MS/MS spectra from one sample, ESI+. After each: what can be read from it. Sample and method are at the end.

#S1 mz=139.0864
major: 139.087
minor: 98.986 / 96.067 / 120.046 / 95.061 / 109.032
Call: Ion formula probably C7H11N2O+. Eluted at 4.3 min.

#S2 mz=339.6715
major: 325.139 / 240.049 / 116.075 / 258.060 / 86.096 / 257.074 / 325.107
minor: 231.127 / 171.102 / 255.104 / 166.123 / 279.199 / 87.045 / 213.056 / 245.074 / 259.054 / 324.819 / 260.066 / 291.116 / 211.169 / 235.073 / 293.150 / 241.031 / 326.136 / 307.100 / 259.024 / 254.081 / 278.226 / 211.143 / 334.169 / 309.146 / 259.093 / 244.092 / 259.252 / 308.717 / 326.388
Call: By mass alone: 87.045 C4H7O2+, 86.096 C5H12N+. Often a marker: 86.096 (leucine or isoleucine immonium); isomers are possible. No formula scored well. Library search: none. Eluted at 3.9 min.

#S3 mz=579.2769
major: 579.282 [precursor] / 432.204 / 245.105
minor: 251.146 / 263.138 / 335.153 / 116.071 [C5H10NO2+] / 215.145 [C15H19O+] / 414.194 / 148.052 / 192.101 / 255.116 / 142.943 / 417.108 / 447.205 / 331.052 / 249.056 [C16H9O3+] / 464.245 / 261.113 / 472.941 / 358.180 / 369.089 / 298.097 / 229.093 / 229.147 [C13H17N4+] / 342.186 / 309.164 / 334.177 / 446.181 / 326.195 / 327.200 / 383.222 / 433.206 / 443.290 / 207.075 / 414.146
Call: Ion formula probably C29H40N4NaO7+. Another ion of the same compound would help confirm this. Eluted at 4.5 min.

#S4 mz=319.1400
major: 319.142 [precursor] / 231.123 [C12H15N4O+ (C3H4O3 lost)]
minor: 149.073 / 277.109 / 215.136 / 277.127 [C13H17N4O3+ (C2H2O lost)] / 159.043 / 136.075 [C8H10NO+] / 148.040 [C8H6NO2+] / 212.075 / 234.143 / 244.092 / 159.090 [C10H11N2+] / 188.076 / 301.162 / 163.068 / 278.139 / 301.127 [C15H17N4O3+ (H2O lost)] / 162.092 [C10H12NO+] / 219.156 / 255.067 / 187.106 [C8H15N2O3+] / 164.048 / 301.061 / 170.098 / 300.104
Call: Ion formula probably C15H19N4O4+. This spectrum alone may not be enough to confirm it. Eluted at 3.9 min.

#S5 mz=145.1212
major: 145.121 [precursor]
minor: 103.077 [C5H11O2+ (C3H6 lost)] / 90.066 / 87.043 [C4H7O2+ (C4H10 lost)] / 89.067
Call: Ion formula probably C8H17O2+. Eluted at 4.6 min.
Candidates for C8H16O2 [M+H]+, with the chance of each: Isopropyl isovalerate, CC(C)CC(=O)OC(C)C 30%; Methyl heptanoate, CCCCCCC(=O)OC 4%; propan-2-yl (2R)-2-methylbutanoate, CCC(C)C(=O)OC(C)C 3%; not listed 63%

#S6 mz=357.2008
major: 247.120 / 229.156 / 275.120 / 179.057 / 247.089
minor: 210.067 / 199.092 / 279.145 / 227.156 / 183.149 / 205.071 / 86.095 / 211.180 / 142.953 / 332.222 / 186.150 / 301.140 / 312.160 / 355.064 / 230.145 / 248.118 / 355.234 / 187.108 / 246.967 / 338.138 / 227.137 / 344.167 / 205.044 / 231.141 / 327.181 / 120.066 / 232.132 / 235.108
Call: Precursor loses C4H8 to 301.140. By mass alone: 86.095 C5H12N+. Candidate ion formulas, none certain: C17H29N2O6+, score 0.12. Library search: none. Eluted at 4.3 min.

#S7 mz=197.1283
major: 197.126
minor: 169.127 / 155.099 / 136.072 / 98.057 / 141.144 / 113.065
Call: Ion formula probably C10H17N2O2+. A better scan would help confirm this. Eluted at 4.1 min.

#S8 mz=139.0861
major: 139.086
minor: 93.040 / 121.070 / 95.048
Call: Ion formula probably C7H11N2O+. Eluted at 4.2 min.

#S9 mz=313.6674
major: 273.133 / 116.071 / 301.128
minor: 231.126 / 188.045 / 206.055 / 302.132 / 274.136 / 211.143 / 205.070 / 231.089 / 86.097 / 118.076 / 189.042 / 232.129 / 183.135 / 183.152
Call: By mass alone: 86.097 C5H12N+. No formula scored well. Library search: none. Eluted at 4.4 min.

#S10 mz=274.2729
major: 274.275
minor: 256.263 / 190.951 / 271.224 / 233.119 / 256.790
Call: Ion formula probably C16H36NO2+. Eluted at 4.7 min.

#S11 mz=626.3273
major: 326.207 / 511.266 / 211.143 [C11H19N2O2+] / 626.328 [precursor] / 273.134 / 398.183 [C20H24N5O4+]
minor: 183.149 [C10H19N2O+] / 301.127 / 327.208 / 512.269 / 188.045 [C9H6N3O2+] / 206.056 [C9H8N3O3+] / 274.133 / 229.156 / 483.269 / 212.151 [C9H18N5O+] / 116.070 [C5H10NO2+] / 399.189
Call: C31H44N7O7+; most likely C31H43N7O7 as [M+H]+. No structure assigned. Eluted at 4.4 min.

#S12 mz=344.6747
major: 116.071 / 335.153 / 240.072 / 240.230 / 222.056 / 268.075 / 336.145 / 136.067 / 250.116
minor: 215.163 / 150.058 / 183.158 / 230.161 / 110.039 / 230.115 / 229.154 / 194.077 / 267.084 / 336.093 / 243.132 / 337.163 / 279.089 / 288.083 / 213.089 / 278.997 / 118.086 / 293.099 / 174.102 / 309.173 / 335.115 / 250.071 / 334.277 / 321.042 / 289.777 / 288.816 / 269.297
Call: By mass alone: 118.086 C5H12NO2+, 116.071 C5H10NO2+. No formula scored well. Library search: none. Eluted at 4.7 min.

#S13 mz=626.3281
major: 326.206 / 511.266 / 273.134 / 301.128 / 211.143 [C11H19N2O2+] / 626.329 [precursor]
minor: 398.180 / 183.149 [C10H19N2O+] / 327.205 / 512.272 / 206.055 [C9H8N3O3+] / 229.154 [C11H21N2O3+] / 274.140 / 302.129 / 399.180 / 483.270
Call: C31H44N7O7+; most likely C31H43N7O7 as [M+H]+. No structure assigned. Eluted at 4.2 min.

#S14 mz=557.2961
major: 360.192 / 263.142 / 295.162 / 361.182 / 557.294 [precursor]
minor: 116.069 / 226.202 / 193.064 [C14H9O+] / 213.126 [C15H17O+] / 474.206 / 229.155 [C11H21N2O3+] / 237.038 / 142.942 / 555.227 / 293.111 / 211.092 [C6H15N2O6+] / 219.100 [C13H15O3+] / 309.987 / 227.103 [C10H15N2O4+] / 468.295 / 473.275 [C25H37N4O5+ (C4H4O2 lost)] / 308.126 / 326.213 [C21H28NO2+] / 245.066 / 538.134 / 226.123 [C15H16NO+] / 296.167 / 310.116 [C17H16N3O3+] / 555.310 / 175.124 [C11H15N2+] / 273.152 / 190.169 / 248.127 [C14H18NO3+] / 245.113 [C10H17N2O5+] / 361.149 [C17H21N4O5+] / 396.168
Call: C29H41N4O7+; most likely C29H40N4O7 as [M+H]+. No structure assigned. A better scan would help confirm this. Eluted at 4.6 min.

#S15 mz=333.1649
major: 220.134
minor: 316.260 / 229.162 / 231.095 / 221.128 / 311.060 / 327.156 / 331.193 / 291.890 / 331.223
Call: Ion formula probably C17H26NaO5+. Another ion of the same compound would help confirm this. Much of the strong signal is not assigned to this ion. Eluted at 4.9 min.

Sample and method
Organism: Staphylococcus epidermidis
Mass spectrometer: maXis
Run details: medium: Tryptic Soy Broth; material: bacterial culture supernatant extract; extract: methanol; setting: healthy human skin isolate
Dataset: Staphylococcus healthy skin isolates
